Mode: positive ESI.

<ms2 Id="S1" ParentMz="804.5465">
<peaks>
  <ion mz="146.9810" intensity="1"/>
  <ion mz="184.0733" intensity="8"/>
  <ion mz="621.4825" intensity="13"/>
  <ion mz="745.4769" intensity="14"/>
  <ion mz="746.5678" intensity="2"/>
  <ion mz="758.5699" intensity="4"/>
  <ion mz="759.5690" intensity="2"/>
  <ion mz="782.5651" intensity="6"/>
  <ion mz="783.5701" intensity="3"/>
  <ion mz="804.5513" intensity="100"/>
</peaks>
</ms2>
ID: Composition C44H80NNaO8P+; not identified further. (p = 0.99). RT = 6.2 min.
Assigned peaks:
  146.9810 C2H5NaO4P+
  745.4769 C41H71NaO8P+ loss of C3H9N
  804.5513 C44H80NNaO8P+ (precursor)

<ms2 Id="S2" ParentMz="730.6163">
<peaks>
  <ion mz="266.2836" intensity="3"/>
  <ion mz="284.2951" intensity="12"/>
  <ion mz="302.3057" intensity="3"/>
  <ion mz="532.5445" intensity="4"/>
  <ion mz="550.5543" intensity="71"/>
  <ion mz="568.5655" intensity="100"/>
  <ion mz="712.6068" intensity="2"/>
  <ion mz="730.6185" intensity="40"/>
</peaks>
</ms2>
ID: Likely the lipid HexCer 36:0;O2 (C42H83NO8, [M+H]+). (p = 0.81). RT = 7.0 min.
Assigned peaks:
  284.2951 C18H38NO+
  550.5543 C36H72NO2+ loss of C6H12O6
  568.5655 C36H74NO3+ loss of C6H10O5
  730.6185 C42H84NO8+ (precursor)

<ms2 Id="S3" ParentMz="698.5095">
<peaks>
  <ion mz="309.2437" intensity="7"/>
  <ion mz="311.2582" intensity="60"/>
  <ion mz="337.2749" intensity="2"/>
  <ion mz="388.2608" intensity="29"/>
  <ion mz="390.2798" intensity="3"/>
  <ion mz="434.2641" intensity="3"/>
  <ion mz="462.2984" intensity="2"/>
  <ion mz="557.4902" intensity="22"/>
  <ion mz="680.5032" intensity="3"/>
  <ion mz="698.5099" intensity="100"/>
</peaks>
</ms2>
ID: A weak lead: PE O-34:4, C39H72NO7P, [M+H]+. (p = 0.51). RT = 6.3 min.
Assigned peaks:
  309.2437 C19H33O3+
  311.2582 C19H35O3+
  388.2608 C20H39NO4P+
  390.2798 C20H41NO4P+
  680.5032 C39H71NO6P+ loss of H2O
  698.5099 C39H73NO7P+ (precursor)

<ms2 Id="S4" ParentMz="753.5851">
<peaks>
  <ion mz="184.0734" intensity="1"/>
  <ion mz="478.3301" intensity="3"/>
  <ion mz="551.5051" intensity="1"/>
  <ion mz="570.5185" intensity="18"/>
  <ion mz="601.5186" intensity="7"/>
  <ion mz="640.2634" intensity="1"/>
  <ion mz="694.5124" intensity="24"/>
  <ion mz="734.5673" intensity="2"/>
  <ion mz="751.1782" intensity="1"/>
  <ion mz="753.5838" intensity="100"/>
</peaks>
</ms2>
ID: Ion C41H83N2NaO6P+, likely [M+Na]+ of C41H83N2O6P; structure open. (p = 0.82). RT = 6.5 min.
Assigned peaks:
  694.5124 C38H74NNaO6P+ loss of C3H9N
  753.5838 C41H83N2NaO6P+ (precursor)

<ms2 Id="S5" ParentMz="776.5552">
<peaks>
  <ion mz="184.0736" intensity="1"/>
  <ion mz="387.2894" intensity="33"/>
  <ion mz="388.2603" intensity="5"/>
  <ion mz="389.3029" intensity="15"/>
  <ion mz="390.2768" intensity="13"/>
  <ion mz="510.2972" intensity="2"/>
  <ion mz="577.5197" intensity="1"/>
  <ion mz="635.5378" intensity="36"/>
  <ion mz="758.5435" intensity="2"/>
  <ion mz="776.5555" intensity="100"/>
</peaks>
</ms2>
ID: Composition C45H79NO7P+; not identified further. (p = 0.99). RT = 6.8 min.
Assigned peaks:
  387.2894 C25H39O3+
  388.2603 C20H39NO4P+
  390.2768 C20H41NO4P+
  510.2972 C27H45NO6P+
  776.5555 C45H79NO7P+ (precursor)

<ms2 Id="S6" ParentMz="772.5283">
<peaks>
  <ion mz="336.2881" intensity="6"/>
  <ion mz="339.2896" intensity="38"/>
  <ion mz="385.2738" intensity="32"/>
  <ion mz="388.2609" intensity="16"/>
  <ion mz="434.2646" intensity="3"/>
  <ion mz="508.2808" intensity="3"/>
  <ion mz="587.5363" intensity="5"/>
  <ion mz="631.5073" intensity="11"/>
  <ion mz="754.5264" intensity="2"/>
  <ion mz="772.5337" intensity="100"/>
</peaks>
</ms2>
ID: Likely the lipid PE O-40:9 (C45H74NO7P, [M+H]+). (p = 0.71). RT = 6.3 min.
Assigned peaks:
  336.2881 C21H38NO2+
  339.2896 C21H39O3+
  388.2609 C20H39NO4P+
  434.2646 C21H41NO6P+
  508.2808 C27H43NO6P+
  772.5337 C45H75NO7P+ (precursor)

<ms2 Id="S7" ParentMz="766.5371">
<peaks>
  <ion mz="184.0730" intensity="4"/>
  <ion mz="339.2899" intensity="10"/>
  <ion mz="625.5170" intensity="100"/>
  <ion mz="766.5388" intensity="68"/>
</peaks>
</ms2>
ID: Composition C43H77NO8P+; not identified further. RT = 6.5 min

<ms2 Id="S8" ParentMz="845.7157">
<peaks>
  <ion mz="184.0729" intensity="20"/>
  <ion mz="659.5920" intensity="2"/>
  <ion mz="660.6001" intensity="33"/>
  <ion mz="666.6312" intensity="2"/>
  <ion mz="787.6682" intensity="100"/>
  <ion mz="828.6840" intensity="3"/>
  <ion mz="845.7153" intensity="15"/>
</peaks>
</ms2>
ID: Likely the lipid HexCer 42:1;O3 (C48H93NO9, [M+NH4]+). This scan alone may not settle the call. (p = 0.73). RT = 7.6 min.
Assigned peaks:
  184.0729 C9H12O4+•
  787.6682 C46H91O9+ loss of C2H6N2
  845.7153 C48H97N2O9+ (precursor)

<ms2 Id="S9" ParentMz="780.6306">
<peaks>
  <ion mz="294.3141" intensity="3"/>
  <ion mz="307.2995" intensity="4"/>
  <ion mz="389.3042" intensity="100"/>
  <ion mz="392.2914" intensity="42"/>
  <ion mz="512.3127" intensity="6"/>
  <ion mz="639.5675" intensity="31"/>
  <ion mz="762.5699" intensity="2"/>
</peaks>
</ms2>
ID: Likely the lipid HexCer 38:0;O2 (C44H87NO8, [M+Na]+). Another ion of the same compound would help confirm this. (p = 0.78). RT = 7.6 min

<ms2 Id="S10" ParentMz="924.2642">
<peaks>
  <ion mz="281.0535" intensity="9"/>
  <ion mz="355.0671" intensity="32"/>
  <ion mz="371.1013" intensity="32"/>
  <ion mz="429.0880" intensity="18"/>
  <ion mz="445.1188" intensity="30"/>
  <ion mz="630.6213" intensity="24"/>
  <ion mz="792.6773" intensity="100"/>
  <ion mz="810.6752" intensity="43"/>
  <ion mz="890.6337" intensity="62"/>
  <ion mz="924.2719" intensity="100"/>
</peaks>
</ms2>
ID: Reads as siloxane background ion. This scan alone may not settle the call. (p = 0.93). RT = 6.9 min

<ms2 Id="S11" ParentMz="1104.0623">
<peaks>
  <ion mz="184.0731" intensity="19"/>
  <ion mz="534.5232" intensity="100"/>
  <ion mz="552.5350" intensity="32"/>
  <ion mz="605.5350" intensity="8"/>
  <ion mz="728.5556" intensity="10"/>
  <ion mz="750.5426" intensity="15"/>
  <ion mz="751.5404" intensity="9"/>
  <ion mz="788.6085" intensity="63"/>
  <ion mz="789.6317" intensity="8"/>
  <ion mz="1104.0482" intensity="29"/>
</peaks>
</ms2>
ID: Ion formula probably C70H139N2O6+. This scan alone may not settle the call. Some main peaks are unassigned, so the spectrum may be mixed. RT = 7.2 min

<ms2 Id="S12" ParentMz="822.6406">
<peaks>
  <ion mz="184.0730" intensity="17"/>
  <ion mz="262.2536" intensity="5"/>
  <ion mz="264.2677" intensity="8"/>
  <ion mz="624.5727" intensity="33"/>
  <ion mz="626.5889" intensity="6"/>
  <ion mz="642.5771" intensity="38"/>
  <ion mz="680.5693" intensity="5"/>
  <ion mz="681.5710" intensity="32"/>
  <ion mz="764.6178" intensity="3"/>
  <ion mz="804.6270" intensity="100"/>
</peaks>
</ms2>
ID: Composition C48H88NO9+; not identified further. Likely class: Sphingolipids. (p = 0.98). RT = 7.0 min.
Assigned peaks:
  184.0730 C9H12O4+•
  262.2536 C18H32N+
  264.2677 C18H34N+
  624.5727 C42H74NO2+ loss of C6H14O7
  626.5889 C42H76NO2+ loss of C6H12O7
  680.5693 C37H78NO9+ loss of C11H10
  681.5710 C41H77O7+ loss of C7H11NO2

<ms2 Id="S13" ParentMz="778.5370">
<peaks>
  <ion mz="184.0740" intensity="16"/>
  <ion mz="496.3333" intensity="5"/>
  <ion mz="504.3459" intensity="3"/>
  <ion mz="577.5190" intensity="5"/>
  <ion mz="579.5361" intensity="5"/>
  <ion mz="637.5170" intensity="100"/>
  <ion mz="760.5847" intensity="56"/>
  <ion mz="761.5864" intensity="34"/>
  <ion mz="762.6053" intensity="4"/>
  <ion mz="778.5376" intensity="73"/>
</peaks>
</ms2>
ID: Composition C44H77NO8P+; not identified further. RT = 6.6 min

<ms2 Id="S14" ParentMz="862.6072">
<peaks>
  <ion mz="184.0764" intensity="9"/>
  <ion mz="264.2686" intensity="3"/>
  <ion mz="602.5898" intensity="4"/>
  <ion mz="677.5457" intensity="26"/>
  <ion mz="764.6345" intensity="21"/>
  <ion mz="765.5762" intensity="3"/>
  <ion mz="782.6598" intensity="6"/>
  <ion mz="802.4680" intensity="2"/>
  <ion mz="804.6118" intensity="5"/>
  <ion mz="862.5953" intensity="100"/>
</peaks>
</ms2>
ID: Mass differences fit SO3 to 782.6598, H3PO4 to 764.6345. No confident formula. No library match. RT = 6.4 min

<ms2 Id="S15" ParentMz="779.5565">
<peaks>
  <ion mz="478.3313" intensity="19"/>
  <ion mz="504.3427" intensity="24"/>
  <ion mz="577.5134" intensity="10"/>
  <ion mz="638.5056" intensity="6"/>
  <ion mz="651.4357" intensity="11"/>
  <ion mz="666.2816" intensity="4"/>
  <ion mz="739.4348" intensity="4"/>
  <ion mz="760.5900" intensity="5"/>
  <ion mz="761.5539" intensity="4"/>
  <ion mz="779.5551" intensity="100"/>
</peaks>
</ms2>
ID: Ion formula probably C43H81NaO8P+. Another ion of the same compound would help confirm this. RT = 6.7 min

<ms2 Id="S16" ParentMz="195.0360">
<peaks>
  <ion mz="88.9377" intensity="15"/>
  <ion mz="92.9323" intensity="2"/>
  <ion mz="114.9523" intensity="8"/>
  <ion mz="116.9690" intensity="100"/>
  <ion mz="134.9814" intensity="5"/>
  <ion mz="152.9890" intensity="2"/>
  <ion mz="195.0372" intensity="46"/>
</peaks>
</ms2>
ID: Reads as inorganic or metal-containing ion. (p = 0.80). RT = 7.5 min

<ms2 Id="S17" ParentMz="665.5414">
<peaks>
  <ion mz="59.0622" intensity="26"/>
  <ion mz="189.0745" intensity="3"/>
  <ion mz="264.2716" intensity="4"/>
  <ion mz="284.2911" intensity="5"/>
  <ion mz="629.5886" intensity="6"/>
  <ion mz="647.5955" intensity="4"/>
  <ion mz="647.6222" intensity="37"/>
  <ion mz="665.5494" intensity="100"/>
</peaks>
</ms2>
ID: Reads as inorganic or metal-containing ion. (p = 0.80). RT = 7.6 min

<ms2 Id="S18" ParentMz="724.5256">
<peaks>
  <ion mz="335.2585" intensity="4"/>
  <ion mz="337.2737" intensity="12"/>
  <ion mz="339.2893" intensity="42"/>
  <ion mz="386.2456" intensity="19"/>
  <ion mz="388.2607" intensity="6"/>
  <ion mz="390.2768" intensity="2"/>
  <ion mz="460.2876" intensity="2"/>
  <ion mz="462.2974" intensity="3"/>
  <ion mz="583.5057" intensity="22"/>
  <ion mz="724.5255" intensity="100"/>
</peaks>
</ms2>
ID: A weak lead: PE O-36:5, C41H74NO7P, [M+H]+. (p = 0.64). RT = 6.5 min.
Assigned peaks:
  335.2585 C21H35O3+
  337.2737 C21H37O3+
  339.2893 C21H39O3+
  386.2456 C20H37NO4P+
  388.2607 C20H39NO4P+
  390.2768 C20H41NO4P+
  462.2974 C23H45NO6P+
  724.5255 C41H75NO7P+ (precursor)

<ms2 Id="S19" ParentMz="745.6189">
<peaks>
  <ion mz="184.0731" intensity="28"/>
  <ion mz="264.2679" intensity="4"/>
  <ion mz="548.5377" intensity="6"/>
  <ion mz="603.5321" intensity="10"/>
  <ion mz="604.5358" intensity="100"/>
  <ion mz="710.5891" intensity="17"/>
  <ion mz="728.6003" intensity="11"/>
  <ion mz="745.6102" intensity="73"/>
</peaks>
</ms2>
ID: Mass differences fit NH3 to 728.6003, H2O + NH3 to 710.5891. Ranked ion formulas (unconfirmed): C42H86N2O6P+ (93% of fragment height). The first would be C42H85N2O6P as [M+H]+. Under C42H86N2O6P+: main product ions: 728.6003 C42H83NO6P+, 710.5891 C42H81NO5P+, 184.0731 C5H15NO4P+. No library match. RT = 6.9 min

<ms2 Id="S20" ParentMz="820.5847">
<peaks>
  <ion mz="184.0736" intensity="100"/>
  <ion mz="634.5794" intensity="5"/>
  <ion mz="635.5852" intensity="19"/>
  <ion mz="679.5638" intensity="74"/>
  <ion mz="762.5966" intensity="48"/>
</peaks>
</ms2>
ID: Ion formula probably C47H83NO8P+. (p = 0.55). RT = 7.1 min.
Assigned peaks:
  184.0736 C5H15NO4P+
  634.5794 C40H76NO4+ loss of C7H7O4P

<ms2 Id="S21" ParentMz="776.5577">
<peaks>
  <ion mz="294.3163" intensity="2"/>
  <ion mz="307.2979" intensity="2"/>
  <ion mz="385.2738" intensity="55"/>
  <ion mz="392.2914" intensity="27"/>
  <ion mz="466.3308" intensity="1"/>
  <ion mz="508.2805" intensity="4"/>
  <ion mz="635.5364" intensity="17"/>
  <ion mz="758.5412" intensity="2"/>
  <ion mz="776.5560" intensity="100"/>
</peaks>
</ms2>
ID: A weak lead: PE O-40:7, C45H78NO7P, [M+H]+. (p = 0.51). RT = 7.3 min.
Assigned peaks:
  392.2914 C20H43NO4P+
  508.2805 C27H43NO6P+
  776.5560 C45H79NO7P+ (precursor)

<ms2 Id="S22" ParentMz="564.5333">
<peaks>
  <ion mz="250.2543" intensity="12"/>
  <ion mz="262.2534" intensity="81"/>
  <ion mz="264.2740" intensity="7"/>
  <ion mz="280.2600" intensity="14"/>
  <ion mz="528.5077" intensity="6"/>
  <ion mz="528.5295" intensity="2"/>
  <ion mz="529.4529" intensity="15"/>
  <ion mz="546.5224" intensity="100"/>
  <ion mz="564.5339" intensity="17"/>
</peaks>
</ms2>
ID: A weak lead: Cer 36:2;O2, C36H69NO3, [M+H]+. (p = 0.58). RT = 7.1 min.
Assigned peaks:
  250.2543 C17H32N+
  262.2534 C18H32N+
  546.5224 C36H68NO2+ loss of H2O
  564.5339 C36H70NO3+ (precursor)

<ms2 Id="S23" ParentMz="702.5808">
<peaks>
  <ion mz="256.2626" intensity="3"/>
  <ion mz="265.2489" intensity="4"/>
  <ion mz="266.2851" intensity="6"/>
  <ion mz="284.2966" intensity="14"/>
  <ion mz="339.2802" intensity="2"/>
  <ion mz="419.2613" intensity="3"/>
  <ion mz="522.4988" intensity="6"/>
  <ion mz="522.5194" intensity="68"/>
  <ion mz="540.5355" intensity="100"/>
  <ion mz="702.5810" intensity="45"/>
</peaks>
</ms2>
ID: Likely the lipid HexCer 34:0;O2 (C40H79NO8, [M+H]+). (p = 0.74). RT = 6.5 min.
Assigned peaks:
  266.2851 C18H36N+
  284.2966 C18H38NO+
  522.5194 C38H66+•
  540.5355 C34H70NO3+ loss of C6H10O5

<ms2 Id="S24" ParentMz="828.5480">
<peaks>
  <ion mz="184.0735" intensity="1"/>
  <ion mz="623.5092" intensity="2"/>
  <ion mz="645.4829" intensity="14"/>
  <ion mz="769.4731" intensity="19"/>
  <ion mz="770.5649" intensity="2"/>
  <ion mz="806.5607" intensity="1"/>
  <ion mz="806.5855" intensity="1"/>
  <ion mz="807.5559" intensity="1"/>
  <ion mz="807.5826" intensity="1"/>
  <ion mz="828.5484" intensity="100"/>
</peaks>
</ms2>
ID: Composition C46H80NNaO8P+; not identified further. RT = 6.2 min

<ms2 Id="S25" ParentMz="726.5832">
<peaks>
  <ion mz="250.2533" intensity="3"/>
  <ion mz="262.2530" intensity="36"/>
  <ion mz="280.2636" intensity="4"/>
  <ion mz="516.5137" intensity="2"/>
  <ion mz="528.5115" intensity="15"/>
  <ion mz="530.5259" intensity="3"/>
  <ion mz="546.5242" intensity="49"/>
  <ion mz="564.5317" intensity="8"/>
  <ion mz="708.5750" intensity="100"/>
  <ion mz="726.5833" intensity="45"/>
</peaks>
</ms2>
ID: Likely the lipid HexCer 36:2;O2 (C42H79NO8, [M+H]+). (p = 0.72). RT = 6.4 min.
Assigned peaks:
  262.2530 C18H32N+
  546.5242 C36H68NO2+ loss of C6H12O6
  708.5750 C42H78NO7+ loss of H2O
  726.5833 C42H80NO8+ (precursor)

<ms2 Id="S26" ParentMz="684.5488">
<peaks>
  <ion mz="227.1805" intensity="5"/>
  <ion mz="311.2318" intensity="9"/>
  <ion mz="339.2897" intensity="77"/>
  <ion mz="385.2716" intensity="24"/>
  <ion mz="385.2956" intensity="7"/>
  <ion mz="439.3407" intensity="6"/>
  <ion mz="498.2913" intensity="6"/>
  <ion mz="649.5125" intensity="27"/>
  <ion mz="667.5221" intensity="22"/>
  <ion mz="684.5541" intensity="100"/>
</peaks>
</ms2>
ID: Ion C43H74NO5+, likely [M+NH4]+ of C43H70O5; structure open. RT = 7.6 min

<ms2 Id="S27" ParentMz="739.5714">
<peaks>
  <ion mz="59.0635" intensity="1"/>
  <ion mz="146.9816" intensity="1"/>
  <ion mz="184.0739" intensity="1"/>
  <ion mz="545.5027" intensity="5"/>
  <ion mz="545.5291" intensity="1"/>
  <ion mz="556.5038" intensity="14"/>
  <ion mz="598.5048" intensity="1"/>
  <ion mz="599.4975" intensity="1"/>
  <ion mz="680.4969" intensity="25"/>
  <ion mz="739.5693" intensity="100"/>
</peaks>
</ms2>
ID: Ion C40H81N2NaO6P+, likely [M+Na]+ of C40H81N2O6P; structure open. (p = 0.87). RT = 6.2 min.
Assigned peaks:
  680.4969 C37H72NNaO6P+ loss of C3H9N
  739.5693 C40H81N2NaO6P+ (precursor)

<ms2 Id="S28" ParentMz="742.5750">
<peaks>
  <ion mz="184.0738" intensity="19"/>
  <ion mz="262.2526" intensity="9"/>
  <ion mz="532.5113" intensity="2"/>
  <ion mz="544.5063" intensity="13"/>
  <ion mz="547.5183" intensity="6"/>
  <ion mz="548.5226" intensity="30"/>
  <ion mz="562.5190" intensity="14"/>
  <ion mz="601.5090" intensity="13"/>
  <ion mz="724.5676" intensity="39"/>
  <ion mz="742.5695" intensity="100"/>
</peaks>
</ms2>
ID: Mass differences fit H2O to 724.5676, C6H12O6 to 562.5190. No confident formula. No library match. RT = 6.2 min

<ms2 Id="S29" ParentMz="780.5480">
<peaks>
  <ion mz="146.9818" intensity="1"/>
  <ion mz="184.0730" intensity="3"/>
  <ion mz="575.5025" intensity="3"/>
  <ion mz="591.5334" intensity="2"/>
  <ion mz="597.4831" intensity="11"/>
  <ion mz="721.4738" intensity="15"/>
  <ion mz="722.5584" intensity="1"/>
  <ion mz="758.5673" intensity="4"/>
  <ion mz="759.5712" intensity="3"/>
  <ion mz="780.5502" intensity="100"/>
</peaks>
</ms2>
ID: Ion formula probably C42H80NNaO8P+. This scan alone may not settle the call. RT = 6.3 min

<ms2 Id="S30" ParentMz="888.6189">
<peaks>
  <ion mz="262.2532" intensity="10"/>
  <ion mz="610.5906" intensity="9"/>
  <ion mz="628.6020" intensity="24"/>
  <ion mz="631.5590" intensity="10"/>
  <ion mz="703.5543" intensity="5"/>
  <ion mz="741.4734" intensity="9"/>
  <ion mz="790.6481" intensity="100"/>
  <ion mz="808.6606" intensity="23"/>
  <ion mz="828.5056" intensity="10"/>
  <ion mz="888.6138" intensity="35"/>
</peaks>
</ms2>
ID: A weak lead: SHexCer 42:3;O2, C48H89NO11S, [M+H]+. (p = 0.97). RT = 6.6 min.
Assigned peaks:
  262.2532 C18H32N+
  628.6020 C42H78NO2+
  790.6481 C44H88NO10+ loss of C4H2OS

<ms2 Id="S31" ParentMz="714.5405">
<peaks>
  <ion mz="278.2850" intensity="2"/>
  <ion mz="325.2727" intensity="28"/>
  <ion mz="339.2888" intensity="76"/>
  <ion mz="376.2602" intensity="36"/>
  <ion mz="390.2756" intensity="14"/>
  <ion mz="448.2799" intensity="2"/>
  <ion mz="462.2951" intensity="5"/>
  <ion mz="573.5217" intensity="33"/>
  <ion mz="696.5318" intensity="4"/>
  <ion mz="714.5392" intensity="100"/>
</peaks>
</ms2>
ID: Ion formula probably C40H77NO7P+. RT = 7.0 min.
Assigned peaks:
  325.2727 C20H37O3+
  339.2888 C21H39O3+
  376.2602 C19H39NO4P+
  390.2756 C20H41NO4P+
  573.5217 C38H69O3+ loss of C2H8NO4P
  696.5318 C40H75NO6P+ loss of H2O
  714.5392 C40H77NO7P+ (precursor)

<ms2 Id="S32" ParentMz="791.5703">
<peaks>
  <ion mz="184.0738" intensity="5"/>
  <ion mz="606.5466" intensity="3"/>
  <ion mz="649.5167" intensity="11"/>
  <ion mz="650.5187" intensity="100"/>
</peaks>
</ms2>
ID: Likely the lipid PC O-38:7 (C46H80NO7P, [M+H]+). What was isolated is the M+1 isotope of that ion. (p = 0.71). RT = 6.4 min

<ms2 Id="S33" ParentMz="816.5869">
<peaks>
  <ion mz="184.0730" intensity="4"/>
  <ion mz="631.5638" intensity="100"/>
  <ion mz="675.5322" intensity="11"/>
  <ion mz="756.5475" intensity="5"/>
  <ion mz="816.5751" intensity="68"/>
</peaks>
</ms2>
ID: Composition C48H83NO7P+; not identified further. This scan alone may not settle the call. (p = 0.92). RT = 6.6 min.
Assigned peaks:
  184.0730 C5H15NO4P+

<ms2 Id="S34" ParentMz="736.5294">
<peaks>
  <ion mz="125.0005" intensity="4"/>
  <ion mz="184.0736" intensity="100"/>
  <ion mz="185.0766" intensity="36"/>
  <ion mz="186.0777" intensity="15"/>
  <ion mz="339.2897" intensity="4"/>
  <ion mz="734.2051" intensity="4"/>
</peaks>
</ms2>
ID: Ion C42H75NO7P+, likely [M+H]+ of C42H74NO7P; structure open. (p = 0.82). RT = 6.5 min.
Assigned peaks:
  184.0736 C5H15NO4P+
  339.2897 C21H39O3+

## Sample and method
Sample origin: Mus musculus
Method: positive ion mode
Genotype: db/db diabetic
Health: diabetic
Material: Sciatic Nerve
Dataset: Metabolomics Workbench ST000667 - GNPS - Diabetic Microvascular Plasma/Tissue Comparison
